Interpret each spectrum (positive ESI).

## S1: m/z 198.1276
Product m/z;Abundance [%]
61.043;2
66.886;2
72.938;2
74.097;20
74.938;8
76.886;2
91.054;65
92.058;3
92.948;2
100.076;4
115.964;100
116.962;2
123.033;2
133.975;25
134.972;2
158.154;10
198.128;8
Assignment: The ion is C14H16N+. Some main peaks are unassigned, so the spectrum may be mixed. Retention time: 472 s.

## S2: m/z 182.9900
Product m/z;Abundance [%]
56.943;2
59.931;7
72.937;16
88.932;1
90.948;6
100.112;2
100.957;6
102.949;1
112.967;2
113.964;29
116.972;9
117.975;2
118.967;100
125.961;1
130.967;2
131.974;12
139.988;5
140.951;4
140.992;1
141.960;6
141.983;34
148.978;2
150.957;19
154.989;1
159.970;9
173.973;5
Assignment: Reads as inorganic or metal-containing ion. Retention time: 472 s.

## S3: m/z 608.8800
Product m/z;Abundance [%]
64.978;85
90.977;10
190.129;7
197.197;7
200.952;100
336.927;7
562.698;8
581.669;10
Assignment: Reads as inorganic or metal-containing ion. Retention time: 479 s.

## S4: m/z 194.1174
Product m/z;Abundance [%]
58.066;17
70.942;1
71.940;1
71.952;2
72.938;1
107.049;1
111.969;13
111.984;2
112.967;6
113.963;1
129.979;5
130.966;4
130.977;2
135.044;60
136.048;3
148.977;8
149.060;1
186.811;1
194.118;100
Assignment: C11H16NO2+; most likely C11H16NO2 as [M]+. No structure assigned. Retention time: 480 s.
Ranked candidates for C11H16NO2 [M]+: (4-carboxyphenyl)methyl-trimethylazanium, C[N+](C)(C)Cc1ccc(C(=O)O)cc1 (0.53) | something else (0.47)
Peaks: 58.066 = C3H8N+ | 135.044 = C8H7O2+ (loss of C3H9N) | 194.118 = C11H16NO2+ precursor

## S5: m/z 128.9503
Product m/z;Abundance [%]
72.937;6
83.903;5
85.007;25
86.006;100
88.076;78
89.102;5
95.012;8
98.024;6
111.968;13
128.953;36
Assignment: No confident match or formula. Retention time: 487 s.

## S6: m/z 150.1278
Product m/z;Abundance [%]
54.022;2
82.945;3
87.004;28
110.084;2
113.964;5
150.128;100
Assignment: Ion formula probably C10H16N+. This scan alone may not settle the call. Retention time: 487 s.

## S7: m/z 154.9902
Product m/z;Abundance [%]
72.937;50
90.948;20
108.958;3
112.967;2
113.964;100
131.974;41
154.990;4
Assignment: Reads as inorganic or metal-containing ion. Retention time: 488 s.

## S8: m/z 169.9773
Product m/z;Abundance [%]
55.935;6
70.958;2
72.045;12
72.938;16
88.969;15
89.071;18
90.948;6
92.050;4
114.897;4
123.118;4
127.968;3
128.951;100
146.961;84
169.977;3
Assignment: Reads as inorganic or metal-containing ion. Retention time: 488 s.

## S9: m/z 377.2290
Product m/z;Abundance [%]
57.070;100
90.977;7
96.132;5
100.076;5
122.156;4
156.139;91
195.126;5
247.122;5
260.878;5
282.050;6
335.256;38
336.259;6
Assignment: By mass alone: 156.139 C9H18NO+, 100.076 C5H10NO+, 57.070 C4H9+. Retention time: 489 s.

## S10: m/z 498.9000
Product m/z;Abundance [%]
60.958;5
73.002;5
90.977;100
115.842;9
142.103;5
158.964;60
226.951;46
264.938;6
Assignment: Reads as salt cluster ion (C7H3O10F6Na6+). Retention time: 490 s.

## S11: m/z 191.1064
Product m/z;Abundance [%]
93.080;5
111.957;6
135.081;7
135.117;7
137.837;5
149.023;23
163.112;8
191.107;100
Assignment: The ion is C12H15O2+. This scan alone may not settle the call. Retention time: 493 s.

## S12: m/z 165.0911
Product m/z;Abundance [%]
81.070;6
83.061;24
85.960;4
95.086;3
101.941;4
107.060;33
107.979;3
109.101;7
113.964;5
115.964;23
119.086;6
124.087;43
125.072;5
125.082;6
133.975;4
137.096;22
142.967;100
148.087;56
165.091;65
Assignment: C10H13O2+; most likely C10H12O2 as [M+H]+. No structure assigned. Retention time: 494 s.

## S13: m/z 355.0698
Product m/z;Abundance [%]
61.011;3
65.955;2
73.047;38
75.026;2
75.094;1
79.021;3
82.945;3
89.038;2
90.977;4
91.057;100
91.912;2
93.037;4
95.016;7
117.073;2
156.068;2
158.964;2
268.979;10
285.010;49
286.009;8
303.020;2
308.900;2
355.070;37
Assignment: Reads as siloxane background ion. Retention time: 496 s.

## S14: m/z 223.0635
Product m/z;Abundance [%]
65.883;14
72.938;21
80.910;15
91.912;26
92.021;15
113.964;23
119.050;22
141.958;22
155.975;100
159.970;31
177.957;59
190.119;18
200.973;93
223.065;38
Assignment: Reads as inorganic or metal-containing ion. Retention time: 496 s.

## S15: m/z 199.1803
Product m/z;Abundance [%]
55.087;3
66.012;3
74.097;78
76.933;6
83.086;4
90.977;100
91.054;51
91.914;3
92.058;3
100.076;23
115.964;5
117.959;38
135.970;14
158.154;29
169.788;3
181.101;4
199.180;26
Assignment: Ion formula probably C11H23N2O+. Class: Organic carbonic acids and derivatives. Retention time: 497 s.
Ranked candidates for C11H22N2O [M+H]+: 3-cyclohexyl-1,1-diethylurea, CCN(CC)C(=O)NC1CCCCC1 (0.49) | something else (0.51)
Peaks: 74.097 = C4H12N+ | 91.054 = C7H7+ | 100.076 = C5H10NO+ (loss of C6H13N) | 158.154 = C9H20NO+ (loss of C2H3N) | 199.180 = C11H23N2O+ precursor

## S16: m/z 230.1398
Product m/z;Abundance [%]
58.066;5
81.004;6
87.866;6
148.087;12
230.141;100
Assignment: Ion formula probably C12H16N5+. Retention time: 498 s.
Peaks: 58.066 = C3H8N+ | 148.087 = C8H10N3+ (loss of C4H6N2) | 230.141 = C12H16N5+ precursor

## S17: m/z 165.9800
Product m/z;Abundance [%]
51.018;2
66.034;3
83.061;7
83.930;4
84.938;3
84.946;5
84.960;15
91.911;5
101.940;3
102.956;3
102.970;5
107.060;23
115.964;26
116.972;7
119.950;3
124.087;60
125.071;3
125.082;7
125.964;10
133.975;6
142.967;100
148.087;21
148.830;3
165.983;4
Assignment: Reads as inorganic or metal-containing ion. This scan alone may not settle the call. Retention time: 500 s.

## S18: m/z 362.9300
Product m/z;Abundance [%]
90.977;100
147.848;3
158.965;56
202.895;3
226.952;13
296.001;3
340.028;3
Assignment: Reads as salt cluster ion (C2H9O10SNa6+). Retention time: 501 s.

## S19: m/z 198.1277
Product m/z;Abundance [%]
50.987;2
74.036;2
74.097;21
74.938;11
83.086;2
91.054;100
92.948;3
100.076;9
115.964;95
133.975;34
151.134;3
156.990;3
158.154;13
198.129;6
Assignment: The ion is C14H16N+. Some main peaks are unassigned, so the spectrum may be mixed. Retention time: 502 s.

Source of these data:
Sample origin: Rattus norvegicus
MS platform: Q Exactive
Preparation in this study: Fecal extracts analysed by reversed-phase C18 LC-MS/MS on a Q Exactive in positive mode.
Material: feces
Setting: chronic disruption of rhythms
Treatment: control diet
Title: ONR Primary - Rat - fecal
Repository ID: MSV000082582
